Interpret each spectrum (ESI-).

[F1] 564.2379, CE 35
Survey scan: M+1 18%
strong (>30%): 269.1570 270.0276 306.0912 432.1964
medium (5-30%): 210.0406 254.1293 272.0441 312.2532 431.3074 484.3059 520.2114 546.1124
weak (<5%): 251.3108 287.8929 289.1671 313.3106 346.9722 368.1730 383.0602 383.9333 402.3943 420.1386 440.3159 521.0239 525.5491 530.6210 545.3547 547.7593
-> Losses from the precursor: C5H8O4 to 432.1964. Tentative formulas, best first: C27H38N3O8S- 0.13. RT 63.7 min.

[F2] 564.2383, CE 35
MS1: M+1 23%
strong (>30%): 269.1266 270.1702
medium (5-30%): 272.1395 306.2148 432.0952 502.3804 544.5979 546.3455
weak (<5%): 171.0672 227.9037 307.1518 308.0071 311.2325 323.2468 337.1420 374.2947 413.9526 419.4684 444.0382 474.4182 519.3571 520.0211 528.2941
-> Tentative formulas, best first: C27H38N3O8S- 0.09. RT 63.8 min.

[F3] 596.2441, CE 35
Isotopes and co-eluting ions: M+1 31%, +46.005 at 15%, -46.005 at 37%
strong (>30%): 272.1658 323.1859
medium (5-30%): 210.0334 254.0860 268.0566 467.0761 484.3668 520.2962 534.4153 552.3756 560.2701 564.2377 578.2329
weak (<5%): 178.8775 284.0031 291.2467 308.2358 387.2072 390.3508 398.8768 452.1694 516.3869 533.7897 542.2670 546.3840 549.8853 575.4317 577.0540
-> Losses from the precursor: H2O to 578.2329. Tentative formulas, best first: C32H39FN3O3S2- 0.24. RT 63.8 min.

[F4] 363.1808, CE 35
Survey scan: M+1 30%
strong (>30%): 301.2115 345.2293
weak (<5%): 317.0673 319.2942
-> Tentative composition C20H27O6-. A better scan would help confirm this. Much of the strong signal is not assigned to this ion. RT 63.9 min.

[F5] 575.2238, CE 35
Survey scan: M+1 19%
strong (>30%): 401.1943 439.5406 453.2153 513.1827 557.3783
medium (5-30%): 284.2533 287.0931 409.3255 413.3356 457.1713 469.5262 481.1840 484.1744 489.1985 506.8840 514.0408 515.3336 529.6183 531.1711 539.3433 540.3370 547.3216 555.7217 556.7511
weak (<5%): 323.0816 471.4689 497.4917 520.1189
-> Tentative formulas, best first: C24H39N4O8S2- 0.13. RT 64.1 min.

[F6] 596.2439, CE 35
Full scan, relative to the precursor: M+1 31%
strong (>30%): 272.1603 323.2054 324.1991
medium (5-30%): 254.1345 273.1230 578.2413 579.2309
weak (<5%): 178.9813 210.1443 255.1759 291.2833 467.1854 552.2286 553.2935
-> Tentative formulas, best first: C31H38N3O7S- 0.11. RT 64.3 min.

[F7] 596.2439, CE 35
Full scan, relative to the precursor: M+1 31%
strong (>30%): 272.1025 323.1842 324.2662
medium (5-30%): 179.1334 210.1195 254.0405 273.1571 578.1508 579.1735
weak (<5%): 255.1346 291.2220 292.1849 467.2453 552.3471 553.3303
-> Tentative formulas, best first: C31H38N3O7S- 0.09. RT 64.4 min.

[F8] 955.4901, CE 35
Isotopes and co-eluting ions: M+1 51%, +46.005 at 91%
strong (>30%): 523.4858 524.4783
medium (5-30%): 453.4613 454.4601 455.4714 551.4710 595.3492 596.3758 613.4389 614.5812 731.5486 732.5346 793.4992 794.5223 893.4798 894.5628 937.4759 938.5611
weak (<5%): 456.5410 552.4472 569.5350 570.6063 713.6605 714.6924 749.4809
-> Tentative composition C48H75O19-. Much of the strong signal is not assigned to this ion. RT 64.6 min.

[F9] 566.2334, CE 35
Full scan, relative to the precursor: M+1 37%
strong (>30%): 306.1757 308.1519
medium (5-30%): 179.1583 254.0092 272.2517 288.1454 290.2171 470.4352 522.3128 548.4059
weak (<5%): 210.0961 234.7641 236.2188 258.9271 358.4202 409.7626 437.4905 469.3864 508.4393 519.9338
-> Tentative formulas, best first: C30H36N3O6S- 0.10. RT 65.1 min.

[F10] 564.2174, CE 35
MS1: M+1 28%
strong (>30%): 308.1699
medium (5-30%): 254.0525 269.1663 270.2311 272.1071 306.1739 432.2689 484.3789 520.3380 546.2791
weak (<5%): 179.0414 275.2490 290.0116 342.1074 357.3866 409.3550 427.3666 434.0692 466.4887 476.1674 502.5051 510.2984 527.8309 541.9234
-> Tentative formulas, best first: C30H34N3O6S- 0.09. RT 65.4 min.

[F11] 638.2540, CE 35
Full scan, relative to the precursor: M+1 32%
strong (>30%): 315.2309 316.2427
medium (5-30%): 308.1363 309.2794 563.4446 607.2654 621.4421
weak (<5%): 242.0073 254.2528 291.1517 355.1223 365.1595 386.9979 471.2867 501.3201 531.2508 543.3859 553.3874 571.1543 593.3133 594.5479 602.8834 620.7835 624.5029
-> Tentative formulas, best first: C33H40N3O8S- 0.10. RT 65.7 min.

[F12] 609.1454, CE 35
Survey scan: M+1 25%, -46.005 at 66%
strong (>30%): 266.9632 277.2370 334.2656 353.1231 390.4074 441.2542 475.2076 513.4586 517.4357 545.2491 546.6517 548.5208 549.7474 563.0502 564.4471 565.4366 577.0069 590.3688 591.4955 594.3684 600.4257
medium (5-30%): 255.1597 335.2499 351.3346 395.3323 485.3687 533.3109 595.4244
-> Tentative composition C27H29O16-. Much of the strong signal is not assigned to this ion. RT 65.7 min.

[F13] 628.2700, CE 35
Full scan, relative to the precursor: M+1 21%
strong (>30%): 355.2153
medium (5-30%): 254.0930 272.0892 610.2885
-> Tentative formulas, best first: C35H41F3NO4S- 0.13. RT 66.0 min.

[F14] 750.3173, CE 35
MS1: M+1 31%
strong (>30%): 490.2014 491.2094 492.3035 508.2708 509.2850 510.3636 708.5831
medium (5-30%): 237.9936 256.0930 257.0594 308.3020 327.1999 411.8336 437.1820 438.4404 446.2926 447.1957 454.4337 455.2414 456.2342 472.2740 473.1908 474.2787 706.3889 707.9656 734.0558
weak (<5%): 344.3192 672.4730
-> Unassigned. RT 66.1 min.

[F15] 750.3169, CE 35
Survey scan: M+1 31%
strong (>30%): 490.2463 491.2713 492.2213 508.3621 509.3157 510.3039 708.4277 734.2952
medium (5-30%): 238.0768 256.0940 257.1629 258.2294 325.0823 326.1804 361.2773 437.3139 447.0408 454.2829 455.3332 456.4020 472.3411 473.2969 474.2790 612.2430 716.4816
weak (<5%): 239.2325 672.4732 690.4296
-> No confident match or formula. RT 66.1 min.

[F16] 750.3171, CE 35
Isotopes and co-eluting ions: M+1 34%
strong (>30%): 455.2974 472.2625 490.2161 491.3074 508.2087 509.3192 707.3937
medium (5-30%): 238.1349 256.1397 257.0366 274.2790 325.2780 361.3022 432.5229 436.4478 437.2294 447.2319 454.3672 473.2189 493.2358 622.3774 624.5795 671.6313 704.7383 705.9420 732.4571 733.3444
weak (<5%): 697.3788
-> Tentative formulas, best first: C37H54NO11P2- 0.36. RT 66.4 min.

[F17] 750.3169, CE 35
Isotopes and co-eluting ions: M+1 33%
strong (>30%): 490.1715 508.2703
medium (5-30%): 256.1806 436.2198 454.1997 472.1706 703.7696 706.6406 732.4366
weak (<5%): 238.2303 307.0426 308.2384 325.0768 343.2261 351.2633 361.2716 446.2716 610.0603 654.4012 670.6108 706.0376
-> No annotation. RT 66.5 min.

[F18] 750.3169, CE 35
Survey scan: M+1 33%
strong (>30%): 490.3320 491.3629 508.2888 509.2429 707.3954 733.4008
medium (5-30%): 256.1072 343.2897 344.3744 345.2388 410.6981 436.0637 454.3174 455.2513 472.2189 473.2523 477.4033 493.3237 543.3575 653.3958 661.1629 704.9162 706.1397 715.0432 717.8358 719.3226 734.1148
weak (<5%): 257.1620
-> No annotation. RT 66.5 min.

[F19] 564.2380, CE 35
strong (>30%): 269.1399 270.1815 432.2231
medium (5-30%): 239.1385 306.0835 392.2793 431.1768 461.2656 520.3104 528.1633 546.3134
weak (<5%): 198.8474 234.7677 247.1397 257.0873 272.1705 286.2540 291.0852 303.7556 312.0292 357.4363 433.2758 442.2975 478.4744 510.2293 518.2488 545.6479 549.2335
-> Tentative formulas, best first: C27H38N3O8S- 0.21. The spectrum may be mixed. RT 66.7 min.

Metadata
Listed for the study as a whole: Petroselinum crispum, blank sample
Instrument: LTQ-FT (Thermo Fisher Scientific)
This injection: tissue: root; organism: Petroselinum crispum; treatment: cultivation shelf grown, 34S labeled; cultivar: Paramount
Project: LC-MS analysis of parsley
Repository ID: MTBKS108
